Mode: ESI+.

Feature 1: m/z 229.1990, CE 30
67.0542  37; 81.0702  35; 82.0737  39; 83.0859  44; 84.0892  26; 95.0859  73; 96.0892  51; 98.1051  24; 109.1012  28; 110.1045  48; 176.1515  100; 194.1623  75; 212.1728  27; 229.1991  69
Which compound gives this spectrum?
Ion formula C13H26NO2+; adduct and structure open. What was isolated is the M+1 isotope of that ion. Elutes at 22.3 min.

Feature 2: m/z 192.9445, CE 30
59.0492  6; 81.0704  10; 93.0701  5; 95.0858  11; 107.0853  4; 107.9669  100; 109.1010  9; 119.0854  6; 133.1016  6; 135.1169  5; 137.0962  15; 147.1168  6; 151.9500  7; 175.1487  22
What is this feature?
Unassigned. Elutes at 22.3 min.

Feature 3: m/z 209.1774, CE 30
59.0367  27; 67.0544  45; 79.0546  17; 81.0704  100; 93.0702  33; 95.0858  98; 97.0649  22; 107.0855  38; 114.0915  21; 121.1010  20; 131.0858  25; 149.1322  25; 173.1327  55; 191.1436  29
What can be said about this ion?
Fragments with one fitting formula: 149.1322 C11H17+. The spectrum may be mixed. Elutes at 22.3 min.

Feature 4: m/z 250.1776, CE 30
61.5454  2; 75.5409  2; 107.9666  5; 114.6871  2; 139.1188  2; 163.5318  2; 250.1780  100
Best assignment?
Ion formula C13H25NNaO2+; adduct and structure open. Another ion of the same compound would help confirm this. Elutes at 22.3 min.

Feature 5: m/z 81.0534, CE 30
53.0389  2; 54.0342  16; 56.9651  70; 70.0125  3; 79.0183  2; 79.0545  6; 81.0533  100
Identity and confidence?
No confident match or formula. The spectrum may be mixed. Elutes at 22.3 min.

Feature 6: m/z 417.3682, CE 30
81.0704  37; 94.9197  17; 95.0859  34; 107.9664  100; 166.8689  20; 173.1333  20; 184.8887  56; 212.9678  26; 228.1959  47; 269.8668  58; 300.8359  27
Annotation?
Fragments with one fitting formula: 95.0859 C7H11+, 81.0704 C6H9+. Elutes at 22.3 min.

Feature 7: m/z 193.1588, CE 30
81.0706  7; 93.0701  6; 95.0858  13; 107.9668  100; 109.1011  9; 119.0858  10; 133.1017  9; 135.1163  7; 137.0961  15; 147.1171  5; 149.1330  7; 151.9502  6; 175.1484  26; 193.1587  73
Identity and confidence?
Ion C13H21O+, likely [M+H]+ of C13H20O; structure open. The spectrum may be mixed. Elutes at 22.3 min.

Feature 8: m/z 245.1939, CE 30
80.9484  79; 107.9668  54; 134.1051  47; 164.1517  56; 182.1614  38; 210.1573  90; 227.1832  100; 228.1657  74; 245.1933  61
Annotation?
Ion formula probably C13H26NO3+. What was isolated is the M+1 isotope of that ion. Elutes at 22.3 min.

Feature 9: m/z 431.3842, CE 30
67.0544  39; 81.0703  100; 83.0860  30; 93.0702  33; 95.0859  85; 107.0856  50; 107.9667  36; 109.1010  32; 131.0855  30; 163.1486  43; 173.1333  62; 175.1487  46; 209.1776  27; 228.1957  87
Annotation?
Formula candidates: C24H51N2O4+ (score 0.76, explains 85%). Under C24H51N2O4+: fragments: 228.1957 C13H26NO2+, 175.1487 C13H19+, 173.1333 C13H17+, 163.1486 C12H19+, 131.0855 C10H11+, 109.1010 C8H13+, 107.0856 C8H11+, 95.0859 C7H11+, 93.0702 C7H9+, 83.0860 C6H11+, 81.0703 C6H9+, 67.0544 C5H7+. Elutes at 22.3 min.

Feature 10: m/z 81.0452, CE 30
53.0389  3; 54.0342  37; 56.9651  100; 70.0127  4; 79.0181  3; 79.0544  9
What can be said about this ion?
Mass differences fit HCN to 54.0342. Fragments with one fitting formula: 54.0342 C3H4N+. The spectrum may be mixed. Elutes at 22.3 min.

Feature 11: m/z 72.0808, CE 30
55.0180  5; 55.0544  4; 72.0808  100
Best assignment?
Ion formula C4H10N+; adduct and structure open. This scan alone may not settle the call. Elutes at 22.3 min.

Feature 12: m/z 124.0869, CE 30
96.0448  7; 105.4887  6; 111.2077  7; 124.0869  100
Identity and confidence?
Ion formula probably C6H10N3+. Another ion of the same compound would help confirm this. Elutes at 22.3 min.

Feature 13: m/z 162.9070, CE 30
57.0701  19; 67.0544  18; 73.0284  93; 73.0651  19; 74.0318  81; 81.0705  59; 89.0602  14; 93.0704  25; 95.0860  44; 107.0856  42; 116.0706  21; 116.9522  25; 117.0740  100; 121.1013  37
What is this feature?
No annotation. The spectrum may be mixed. Elutes at 22.3 min.

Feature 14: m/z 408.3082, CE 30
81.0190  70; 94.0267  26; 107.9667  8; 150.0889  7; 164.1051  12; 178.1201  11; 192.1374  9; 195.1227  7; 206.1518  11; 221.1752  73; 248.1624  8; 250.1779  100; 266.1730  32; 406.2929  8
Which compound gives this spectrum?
Formula candidates: C22H43NNaO4+ (score 0.44, explains 93%). Elutes at 22.4 min.

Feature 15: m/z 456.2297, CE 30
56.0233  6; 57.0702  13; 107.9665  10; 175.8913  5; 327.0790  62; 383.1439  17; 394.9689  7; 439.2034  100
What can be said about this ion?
Ion formula probably C26H35NO4P+. Elutes at 22.4 min.
Assigned peaks: 57.0702: C4H9+; 327.0790: C18H16O4P+; 439.2034: C26H32O4P+ (NH3 lost)

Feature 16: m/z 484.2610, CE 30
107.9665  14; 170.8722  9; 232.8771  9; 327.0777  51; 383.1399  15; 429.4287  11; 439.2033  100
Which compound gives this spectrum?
Mass differences fit C2H7N to 439.2033. Formula candidates: C28H39NO4P+ (score 0.58, explains 62%). If right, neutral C28H38NO4P, [M+H]+. Under C28H39NO4P+: assigned ions: 439.2033 C26H32O4P+, 383.1399 C22H24O4P+, 327.0777 C18H16O4P+. Elutes at 22.4 min.

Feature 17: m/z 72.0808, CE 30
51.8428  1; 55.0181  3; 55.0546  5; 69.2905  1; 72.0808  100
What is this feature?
Ion formula C4H10N+; adduct and structure open. Elutes at 22.4 min.

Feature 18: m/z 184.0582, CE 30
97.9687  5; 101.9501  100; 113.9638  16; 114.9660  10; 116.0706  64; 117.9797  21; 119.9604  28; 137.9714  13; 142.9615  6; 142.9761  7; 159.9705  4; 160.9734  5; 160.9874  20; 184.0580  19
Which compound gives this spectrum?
Likely inorganic or metal-containing ion. Elutes at 22.5 min.

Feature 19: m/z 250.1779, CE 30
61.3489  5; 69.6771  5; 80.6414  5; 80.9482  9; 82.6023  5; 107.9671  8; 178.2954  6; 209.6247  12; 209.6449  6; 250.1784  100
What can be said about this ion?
Ion formula C13H25NNaO2+; adduct and structure open. Another ion of the same compound would help confirm this. Elutes at 22.5 min.

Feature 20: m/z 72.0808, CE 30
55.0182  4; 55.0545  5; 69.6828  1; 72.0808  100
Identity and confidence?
Ion formula C4H10N+; adduct and structure open. This scan alone may not settle the call. Elutes at 22.5 min.
Assigned peaks: 55.0545: C4H7+ (NH3 lost); 72.0808: C4H10N+ (precursor)

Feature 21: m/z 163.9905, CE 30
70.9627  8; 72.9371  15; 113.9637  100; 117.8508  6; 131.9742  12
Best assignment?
Likely inorganic or metal-containing ion. This scan alone may not settle the call. Elutes at 22.5 min.

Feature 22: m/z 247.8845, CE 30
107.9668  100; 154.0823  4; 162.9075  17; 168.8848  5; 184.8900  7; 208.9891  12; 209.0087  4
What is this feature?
Likely inorganic or metal-containing ion. This scan alone may not settle the call. Elutes at 22.5 min.

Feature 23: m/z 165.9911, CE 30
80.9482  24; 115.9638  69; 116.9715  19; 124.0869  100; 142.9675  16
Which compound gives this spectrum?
Likely inorganic or metal-containing ion. Elutes at 22.6 min.

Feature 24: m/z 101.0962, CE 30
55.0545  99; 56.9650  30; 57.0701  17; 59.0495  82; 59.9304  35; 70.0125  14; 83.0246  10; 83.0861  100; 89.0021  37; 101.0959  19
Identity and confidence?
Ion C6H13O+, likely [M+H]+ of C6H12O; structure open. The spectrum may be mixed. Elutes at 22.6 min.
Structure candidates for C6H12O [M+H]+, most likely first: 34% Methyl isobutyl ketone, CC(=O)CC(C)C; 3% 3-Hexen-1-ol, CCC=CCCO; 3% Ethyl isopropyl ketone, CCC(=O)C(C)C; 60% something else
Assigned peaks: 55.0545: C4H7+ (C2H6O lost); 57.0701: C4H9+ (C2H4O lost); 59.0495: C3H7O+ (C3H6 lost); 83.0861: C6H11+ (H2O lost); 101.0959: C6H13O+ (precursor)

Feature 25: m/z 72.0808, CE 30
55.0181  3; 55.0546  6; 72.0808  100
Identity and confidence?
Ion formula C4H10N+; adduct and structure open. Elutes at 22.6 min.
Assigned peaks: 55.0546: C4H7+ (NH3 lost); 72.0808: C4H10N+ (precursor)

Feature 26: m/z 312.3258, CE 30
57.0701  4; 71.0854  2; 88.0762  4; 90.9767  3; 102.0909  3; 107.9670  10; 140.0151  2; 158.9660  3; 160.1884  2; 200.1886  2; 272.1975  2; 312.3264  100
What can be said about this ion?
Ion formula probably C20H42NO+. This spectrum alone may not be enough to confirm it. Elutes at 22.6 min.

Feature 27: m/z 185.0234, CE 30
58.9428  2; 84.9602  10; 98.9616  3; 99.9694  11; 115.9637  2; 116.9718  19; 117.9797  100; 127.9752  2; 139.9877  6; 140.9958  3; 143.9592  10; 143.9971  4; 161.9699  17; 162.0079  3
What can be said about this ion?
Likely inorganic or metal-containing ion. This scan alone may not settle the call. The spectrum may be mixed. Elutes at 22.6 min.

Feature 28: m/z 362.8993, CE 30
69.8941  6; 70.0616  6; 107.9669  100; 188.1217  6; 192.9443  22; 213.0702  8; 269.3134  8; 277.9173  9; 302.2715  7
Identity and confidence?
Reads as salt cluster ion (N4O12Na5+). Elutes at 22.6 min.

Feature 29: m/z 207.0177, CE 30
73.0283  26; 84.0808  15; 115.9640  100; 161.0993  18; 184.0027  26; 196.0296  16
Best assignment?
Fragments with one fitting formula: 73.0283 C3H5O2+. Elutes at 22.6 min.

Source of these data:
Instrument: Thermo Q Exactive Orbitrap
Preparation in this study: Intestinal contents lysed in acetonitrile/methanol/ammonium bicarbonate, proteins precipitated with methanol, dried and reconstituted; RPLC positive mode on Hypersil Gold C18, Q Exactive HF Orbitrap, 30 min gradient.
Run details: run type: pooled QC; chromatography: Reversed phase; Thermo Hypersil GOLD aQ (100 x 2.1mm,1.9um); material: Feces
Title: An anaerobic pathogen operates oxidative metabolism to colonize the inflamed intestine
